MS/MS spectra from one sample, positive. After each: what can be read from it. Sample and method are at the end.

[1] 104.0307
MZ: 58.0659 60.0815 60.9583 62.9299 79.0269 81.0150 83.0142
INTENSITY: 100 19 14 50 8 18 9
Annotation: Unknown. The spectrum may be mixed. RT = 821 s Collision energy 35.

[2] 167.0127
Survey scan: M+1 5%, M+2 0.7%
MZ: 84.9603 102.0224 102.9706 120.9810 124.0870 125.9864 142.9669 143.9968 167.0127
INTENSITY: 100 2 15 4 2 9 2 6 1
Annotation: Probably not a sample metabolite as such: calcium adduct ion, CaC5H7N2O2+. RT = 823 s Collision energy 35.

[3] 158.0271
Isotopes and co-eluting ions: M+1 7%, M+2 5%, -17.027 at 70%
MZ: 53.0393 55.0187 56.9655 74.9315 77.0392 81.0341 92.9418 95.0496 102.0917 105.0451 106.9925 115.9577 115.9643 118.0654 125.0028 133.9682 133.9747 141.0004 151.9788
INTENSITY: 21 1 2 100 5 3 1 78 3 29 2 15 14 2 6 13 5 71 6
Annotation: Composition C6H8NO2S+; not identified further. RT = 830 s Collision energy 35.

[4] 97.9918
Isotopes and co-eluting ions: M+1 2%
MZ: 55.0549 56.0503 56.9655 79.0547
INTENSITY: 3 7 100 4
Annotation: Reads as inorganic or metal-containing ion. This scan alone may not settle the call. RT = 848 s Collision energy 35.

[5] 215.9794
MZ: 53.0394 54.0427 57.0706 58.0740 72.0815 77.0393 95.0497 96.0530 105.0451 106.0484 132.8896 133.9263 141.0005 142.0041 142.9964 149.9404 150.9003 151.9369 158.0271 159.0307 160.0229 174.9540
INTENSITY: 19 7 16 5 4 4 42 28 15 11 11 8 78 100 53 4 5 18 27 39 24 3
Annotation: Unassigned. The spectrum may be mixed. RT = 856 s Collision energy 35.

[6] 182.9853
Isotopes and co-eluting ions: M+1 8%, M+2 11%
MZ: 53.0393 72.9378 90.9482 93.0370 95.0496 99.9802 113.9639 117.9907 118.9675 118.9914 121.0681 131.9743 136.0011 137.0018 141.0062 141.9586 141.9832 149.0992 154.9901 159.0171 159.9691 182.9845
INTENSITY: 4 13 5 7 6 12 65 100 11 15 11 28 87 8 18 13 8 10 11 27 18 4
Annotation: Precursor loses CO to 154.9901. RT = 861 s Collision energy 35.

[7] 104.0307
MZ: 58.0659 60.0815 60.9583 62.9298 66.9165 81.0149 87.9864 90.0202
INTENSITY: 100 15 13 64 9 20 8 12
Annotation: Not annotated. The spectrum may be mixed. RT = 863 s Collision energy 35.

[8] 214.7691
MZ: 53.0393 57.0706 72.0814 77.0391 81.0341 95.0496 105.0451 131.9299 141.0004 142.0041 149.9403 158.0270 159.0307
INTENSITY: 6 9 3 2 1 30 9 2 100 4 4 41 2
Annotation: No annotation. The spectrum may be mixed. RT = 864 s Collision energy 35.

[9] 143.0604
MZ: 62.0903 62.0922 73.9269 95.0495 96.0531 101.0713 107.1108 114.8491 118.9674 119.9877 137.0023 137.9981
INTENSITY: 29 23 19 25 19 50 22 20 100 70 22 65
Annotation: No confident match or formula. The spectrum may be mixed. RT = 870 s Collision energy 35.

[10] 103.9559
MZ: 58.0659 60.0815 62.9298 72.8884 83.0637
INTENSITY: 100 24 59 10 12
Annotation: Not annotated. The spectrum may be mixed. RT = 871 s Collision energy 35.

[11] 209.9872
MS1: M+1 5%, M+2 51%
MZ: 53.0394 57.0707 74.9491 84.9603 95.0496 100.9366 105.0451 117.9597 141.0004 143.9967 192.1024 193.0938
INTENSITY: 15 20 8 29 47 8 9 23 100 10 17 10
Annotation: Not annotated. RT = 878 s Collision energy 35.

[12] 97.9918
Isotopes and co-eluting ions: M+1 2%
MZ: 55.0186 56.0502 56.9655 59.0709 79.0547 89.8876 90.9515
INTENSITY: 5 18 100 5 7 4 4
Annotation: No confident match or formula. RT = 879 s Collision energy 35.

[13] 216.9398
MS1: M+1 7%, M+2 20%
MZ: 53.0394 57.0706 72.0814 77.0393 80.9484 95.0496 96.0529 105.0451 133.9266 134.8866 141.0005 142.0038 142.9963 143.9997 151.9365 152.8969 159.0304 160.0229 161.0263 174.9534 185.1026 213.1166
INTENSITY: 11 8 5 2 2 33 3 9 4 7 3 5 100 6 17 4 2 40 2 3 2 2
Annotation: No annotation. RT = 909 s Collision energy 35.

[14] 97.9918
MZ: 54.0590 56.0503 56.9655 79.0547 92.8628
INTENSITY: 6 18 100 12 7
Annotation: Unknown. RT = 911 s Collision energy 35.

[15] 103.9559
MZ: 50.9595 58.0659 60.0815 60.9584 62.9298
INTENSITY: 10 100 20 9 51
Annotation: Unassigned. RT = 912 s Collision energy 35.

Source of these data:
Instrument: Thermo Q Exactive HF hybrid Orbitrap
Run details: run type: pooled QC; material: Phytoplankton
Data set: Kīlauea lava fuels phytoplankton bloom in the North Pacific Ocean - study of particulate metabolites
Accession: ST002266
